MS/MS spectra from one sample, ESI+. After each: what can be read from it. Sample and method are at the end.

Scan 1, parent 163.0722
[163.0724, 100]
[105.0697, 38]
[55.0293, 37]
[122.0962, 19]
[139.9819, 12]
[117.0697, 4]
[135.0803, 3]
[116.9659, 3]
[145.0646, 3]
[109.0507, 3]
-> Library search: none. No formula scored well. By mass alone: 109.0507 C4H5N4+, 55.0293 C2H3N2+. Retention 3.3 min.

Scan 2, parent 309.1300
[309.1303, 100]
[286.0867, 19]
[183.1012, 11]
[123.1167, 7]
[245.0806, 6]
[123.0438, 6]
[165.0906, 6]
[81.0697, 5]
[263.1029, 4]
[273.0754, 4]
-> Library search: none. No formula scored well. By mass alone: 123.1167 C9H15+, 123.0438 C7H7O2+, 81.0697 C6H9+. Retention 3.3 min.

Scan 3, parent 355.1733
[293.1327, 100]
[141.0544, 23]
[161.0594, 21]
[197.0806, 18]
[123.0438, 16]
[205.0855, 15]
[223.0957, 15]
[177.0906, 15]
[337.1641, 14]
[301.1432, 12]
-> Likely formula C18H26O7 ([M+H]+, ion C18H27O7+). Confidence 0.94. Retention 3.3 min.

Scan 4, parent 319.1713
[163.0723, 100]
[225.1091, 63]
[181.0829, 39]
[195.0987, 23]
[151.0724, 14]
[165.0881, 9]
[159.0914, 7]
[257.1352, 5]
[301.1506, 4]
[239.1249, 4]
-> Fragments: 257.1352 C9H17N6O3+, 239.1249 C9H15N6O2+, 225.1091 C8H13N6O2+, 165.0881 C6H9N6+, 163.0723 C6H7N6+. [M+H]+ of C11H22N6O5; a weak lead is COCN(CO)c1nc(NCO)nc(N(COC)COC)n1 or something close to it. Confidence 0.52. Retention 3.3 min.
Structure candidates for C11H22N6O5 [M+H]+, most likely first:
- 0.30 COCN(CO)c1nc(NCO)nc(N(COC)COC)n1
- 0.24 COCNc1nc(N(CO)COC)nc(N(CO)COC)n1
- 0.46 not listed

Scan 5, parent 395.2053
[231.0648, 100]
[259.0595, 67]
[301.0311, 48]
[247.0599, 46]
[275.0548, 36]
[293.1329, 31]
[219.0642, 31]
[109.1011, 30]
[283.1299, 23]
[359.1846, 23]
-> Composition C21H31O7+; not identified further. A better scan would help confirm this. Some main peaks are unassigned, so the spectrum may be mixed. Retention 3.3 min.

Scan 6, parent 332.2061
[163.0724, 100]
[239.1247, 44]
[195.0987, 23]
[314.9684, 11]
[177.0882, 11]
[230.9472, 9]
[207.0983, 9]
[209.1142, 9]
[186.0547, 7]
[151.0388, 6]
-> Tentative composition C16H30NO6+. A better scan would help confirm this. Some main peaks are unassigned, so the spectrum may be mixed. Retention 3.3 min.

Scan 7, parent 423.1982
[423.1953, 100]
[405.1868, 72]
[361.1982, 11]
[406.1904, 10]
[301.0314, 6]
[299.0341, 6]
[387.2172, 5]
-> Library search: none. Tentative formulas, best first: C20H32NaO8+ 0.45. Neutral losses: H2O to 405.1868. Retention 3.2 min.

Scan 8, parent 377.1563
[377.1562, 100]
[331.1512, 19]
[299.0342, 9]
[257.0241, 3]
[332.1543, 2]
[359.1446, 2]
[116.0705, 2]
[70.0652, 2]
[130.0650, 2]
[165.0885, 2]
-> Likely formula C18H26O7 ([M+Na]+, ion C18H26NaO7+). A better scan would help confirm this. Confidence 0.87. Retention 3.3 min.

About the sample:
Source: Alternaria
MS platform: Q Exactive
Run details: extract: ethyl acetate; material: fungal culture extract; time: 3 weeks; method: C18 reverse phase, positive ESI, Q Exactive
Study: Chemical and Genetic Fungal Diversity
Tags: LCMS, ALTERNARIA
